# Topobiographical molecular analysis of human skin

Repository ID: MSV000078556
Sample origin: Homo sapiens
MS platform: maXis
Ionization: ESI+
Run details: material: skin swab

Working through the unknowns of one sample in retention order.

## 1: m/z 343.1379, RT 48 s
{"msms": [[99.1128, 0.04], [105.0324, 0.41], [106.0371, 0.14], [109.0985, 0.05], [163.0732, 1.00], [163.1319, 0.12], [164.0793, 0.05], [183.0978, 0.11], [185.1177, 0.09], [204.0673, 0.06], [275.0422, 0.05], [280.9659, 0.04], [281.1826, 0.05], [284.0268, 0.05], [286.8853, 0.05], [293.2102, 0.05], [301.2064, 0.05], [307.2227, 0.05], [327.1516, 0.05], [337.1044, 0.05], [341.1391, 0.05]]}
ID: Neutral losses: C6H12O6 to 163.0732. Tentative composition C16H23O8+. This ion alone may not settle the call.

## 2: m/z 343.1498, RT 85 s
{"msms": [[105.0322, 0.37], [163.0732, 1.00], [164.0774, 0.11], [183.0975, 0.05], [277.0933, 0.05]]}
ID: [M+H]+ of C20H22O5; a weak lead is Di(propylene glycol) dibenzoate, CC(COCC(C)OC(=O)c1ccccc1)OC(=O)c1ccccc1 or something close to it. This scan alone may not settle the call.
Possible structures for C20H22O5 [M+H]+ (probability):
  0.36 Di(propylene glycol) dibenzoate, CC(COCC(C)OC(=O)c1ccccc1)OC(=O)c1ccccc1
  0.13 2-(2-benzoyloxypropoxy)propyl benzoate, CC(COC(=O)c1ccccc1)OCC(C)OC(=O)c1ccccc1
  0.04 3-(3-benzoyloxypropoxy)propyl benzoate, O=C(OCCCOCCCOC(=O)c1ccccc1)c1ccccc1
  0.04 2-(1-benzoyloxypropan-2-yloxy)propyl benzoate, CC(COC(=O)c1ccccc1)OC(C)COC(=O)c1ccccc1
  0.43 other

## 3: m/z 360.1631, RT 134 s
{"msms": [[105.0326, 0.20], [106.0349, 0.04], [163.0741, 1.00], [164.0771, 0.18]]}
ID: Ion C16H26NO8+, likely [M+NH4]+ of C16H22O8; structure open. This scan alone may not settle the call.

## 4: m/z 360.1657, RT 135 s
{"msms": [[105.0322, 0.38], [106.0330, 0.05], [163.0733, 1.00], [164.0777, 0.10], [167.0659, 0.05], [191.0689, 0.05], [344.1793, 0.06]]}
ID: Tentative composition C16H26NO8+. This scan alone may not settle the call.

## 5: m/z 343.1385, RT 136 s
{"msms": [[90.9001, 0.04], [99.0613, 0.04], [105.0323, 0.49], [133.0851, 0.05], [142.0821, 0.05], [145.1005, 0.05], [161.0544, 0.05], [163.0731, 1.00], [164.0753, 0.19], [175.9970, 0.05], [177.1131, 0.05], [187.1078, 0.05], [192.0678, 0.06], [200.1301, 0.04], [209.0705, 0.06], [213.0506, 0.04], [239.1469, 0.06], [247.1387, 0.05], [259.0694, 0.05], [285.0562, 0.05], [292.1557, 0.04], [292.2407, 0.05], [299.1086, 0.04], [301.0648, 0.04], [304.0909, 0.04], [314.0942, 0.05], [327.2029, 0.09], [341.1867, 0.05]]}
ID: Neutral losses: C6H12O6 to 163.0731. Tentative composition C16H23O8+. This ion alone may not settle the call.

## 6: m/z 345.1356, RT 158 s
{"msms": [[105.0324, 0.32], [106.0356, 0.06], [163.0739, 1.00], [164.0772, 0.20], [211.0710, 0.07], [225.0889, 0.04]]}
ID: Tentative composition C19H21O6+. This scan alone may not settle the call.

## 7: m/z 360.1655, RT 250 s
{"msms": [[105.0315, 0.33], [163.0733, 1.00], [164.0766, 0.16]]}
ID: Tentative composition C16H26NO8+. This scan alone may not settle the call.

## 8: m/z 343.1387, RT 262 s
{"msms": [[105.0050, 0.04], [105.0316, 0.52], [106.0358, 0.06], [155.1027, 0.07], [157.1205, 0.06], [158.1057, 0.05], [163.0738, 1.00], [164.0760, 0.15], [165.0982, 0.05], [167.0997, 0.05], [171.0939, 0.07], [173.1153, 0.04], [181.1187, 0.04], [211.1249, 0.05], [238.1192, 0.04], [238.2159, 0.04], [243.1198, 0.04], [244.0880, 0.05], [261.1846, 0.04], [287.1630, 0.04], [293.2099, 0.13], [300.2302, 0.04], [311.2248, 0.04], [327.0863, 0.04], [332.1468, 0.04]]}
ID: Neutral losses: C6H12O6 to 163.0738. Tentative composition C16H23O8+. This ion alone may not settle the call.

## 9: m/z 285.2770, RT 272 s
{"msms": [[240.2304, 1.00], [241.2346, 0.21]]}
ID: Tentative composition C18H37O2+. This scan alone may not settle the call.

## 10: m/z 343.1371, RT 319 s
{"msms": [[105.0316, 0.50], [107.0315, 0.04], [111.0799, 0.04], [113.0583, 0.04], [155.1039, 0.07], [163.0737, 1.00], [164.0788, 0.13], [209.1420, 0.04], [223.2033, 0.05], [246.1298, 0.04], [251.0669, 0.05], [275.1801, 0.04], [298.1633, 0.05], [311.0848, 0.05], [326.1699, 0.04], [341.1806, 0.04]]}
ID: Neutral losses: C6H12O6 to 163.0737. Tentative composition C16H23O8+. This ion alone may not settle the call.

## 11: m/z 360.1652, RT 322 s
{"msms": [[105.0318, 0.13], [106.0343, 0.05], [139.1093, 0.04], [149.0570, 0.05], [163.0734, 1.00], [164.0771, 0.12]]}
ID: Ion C16H26NO8+, likely [M+NH4]+ of C16H22O8; structure open. This scan alone may not settle the call.

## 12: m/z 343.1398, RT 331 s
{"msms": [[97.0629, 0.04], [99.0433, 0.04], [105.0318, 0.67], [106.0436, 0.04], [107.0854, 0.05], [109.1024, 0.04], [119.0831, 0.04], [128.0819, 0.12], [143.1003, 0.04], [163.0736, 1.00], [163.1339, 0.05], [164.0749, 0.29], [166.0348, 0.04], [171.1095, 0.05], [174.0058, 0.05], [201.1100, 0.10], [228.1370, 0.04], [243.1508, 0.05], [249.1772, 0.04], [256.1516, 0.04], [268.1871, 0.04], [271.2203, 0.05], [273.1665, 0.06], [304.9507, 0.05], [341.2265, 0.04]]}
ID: Neutral losses: C6H12O6 to 163.0736. Fragments: 201.1100 C10H17O4+, 163.0736 C10H11O2+, 107.0854 C8H11+, 105.0318 C7H5O+. Tentative composition C16H23O8+.
Possible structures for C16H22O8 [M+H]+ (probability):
  0.10 O=C(OCCCOC1OC(CO)C(O)C(O)C1O)c1ccccc1 (in silico)
  0.90 other

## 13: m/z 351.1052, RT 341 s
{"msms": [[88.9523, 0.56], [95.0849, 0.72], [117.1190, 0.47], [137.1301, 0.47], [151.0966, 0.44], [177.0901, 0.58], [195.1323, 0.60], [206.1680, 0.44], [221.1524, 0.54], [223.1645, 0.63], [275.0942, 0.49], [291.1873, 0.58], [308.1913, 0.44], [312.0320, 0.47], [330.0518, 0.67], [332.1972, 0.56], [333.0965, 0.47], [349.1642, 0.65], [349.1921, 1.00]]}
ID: Tentative composition C16H16N4NaO4+. This ion alone may not settle the call.

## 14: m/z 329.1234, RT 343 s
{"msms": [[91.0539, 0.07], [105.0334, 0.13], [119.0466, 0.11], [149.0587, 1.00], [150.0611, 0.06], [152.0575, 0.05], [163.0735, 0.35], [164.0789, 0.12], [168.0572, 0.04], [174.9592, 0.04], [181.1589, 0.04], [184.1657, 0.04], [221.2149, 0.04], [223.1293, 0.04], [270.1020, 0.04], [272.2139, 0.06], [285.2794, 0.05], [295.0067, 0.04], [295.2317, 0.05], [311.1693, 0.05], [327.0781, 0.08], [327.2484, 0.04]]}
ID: Fragment formulas: 163.0735 C10H11O2+, 149.0587 C9H9O2+, 105.0334 C7H5O+. Tentative composition C16H17N4O4+.

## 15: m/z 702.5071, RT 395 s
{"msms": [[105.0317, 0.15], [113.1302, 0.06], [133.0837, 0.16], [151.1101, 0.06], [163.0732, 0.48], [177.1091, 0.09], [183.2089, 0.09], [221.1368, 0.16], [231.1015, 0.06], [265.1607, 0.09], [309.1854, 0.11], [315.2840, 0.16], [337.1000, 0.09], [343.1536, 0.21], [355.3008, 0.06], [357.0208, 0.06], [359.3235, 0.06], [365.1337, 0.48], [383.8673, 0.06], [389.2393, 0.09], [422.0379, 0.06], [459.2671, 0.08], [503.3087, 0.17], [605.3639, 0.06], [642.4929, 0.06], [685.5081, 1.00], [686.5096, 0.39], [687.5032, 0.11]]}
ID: Tentative composition C38H73NO8P+. This spectrum alone may not be enough to confirm it.

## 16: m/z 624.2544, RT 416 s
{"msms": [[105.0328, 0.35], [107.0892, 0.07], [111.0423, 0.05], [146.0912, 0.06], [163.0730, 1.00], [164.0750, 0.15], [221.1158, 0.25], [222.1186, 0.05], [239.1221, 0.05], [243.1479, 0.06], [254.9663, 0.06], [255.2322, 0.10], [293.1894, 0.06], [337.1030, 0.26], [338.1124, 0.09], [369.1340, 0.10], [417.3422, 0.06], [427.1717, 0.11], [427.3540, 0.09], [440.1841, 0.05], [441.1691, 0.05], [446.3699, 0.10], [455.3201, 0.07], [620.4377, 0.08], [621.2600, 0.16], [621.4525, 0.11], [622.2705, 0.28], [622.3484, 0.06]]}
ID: Tentative composition C26H42NO16+. This scan alone may not settle the call.

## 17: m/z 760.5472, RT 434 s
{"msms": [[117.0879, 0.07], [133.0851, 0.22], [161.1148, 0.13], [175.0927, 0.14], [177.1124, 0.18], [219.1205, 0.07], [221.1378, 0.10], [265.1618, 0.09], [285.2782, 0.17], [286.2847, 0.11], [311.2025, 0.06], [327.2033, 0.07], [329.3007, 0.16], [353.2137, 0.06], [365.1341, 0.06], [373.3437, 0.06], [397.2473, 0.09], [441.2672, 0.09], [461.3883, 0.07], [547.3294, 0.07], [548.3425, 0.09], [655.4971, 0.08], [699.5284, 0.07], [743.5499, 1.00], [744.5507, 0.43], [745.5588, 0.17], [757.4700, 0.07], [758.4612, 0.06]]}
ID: Fragment formulas: 329.3007 C20H41O3+, 285.2782 C18H37O2+, 177.1124 C8H17O4+, 133.0851 C6H13O3+. Tentative composition C37H78NO14+.

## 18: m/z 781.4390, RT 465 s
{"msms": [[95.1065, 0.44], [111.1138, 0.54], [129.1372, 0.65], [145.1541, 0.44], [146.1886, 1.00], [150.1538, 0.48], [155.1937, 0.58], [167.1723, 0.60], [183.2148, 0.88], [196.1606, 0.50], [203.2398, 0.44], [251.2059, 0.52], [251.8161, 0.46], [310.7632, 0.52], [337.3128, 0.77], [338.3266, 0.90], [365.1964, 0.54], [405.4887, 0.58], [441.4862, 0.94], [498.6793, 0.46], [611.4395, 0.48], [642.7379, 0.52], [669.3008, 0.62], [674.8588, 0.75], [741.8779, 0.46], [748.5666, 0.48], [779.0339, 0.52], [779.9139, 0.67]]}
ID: Tentative composition C39H66NaO14+. This ion alone may not settle the call. Some main peaks are unassigned, so the spectrum may be mixed.

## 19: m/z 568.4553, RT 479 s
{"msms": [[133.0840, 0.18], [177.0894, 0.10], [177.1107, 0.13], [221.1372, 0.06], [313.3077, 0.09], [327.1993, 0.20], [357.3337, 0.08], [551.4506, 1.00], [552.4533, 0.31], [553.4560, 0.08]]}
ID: Tentative composition C33H62NO6+. This spectrum alone may not be enough to confirm it.
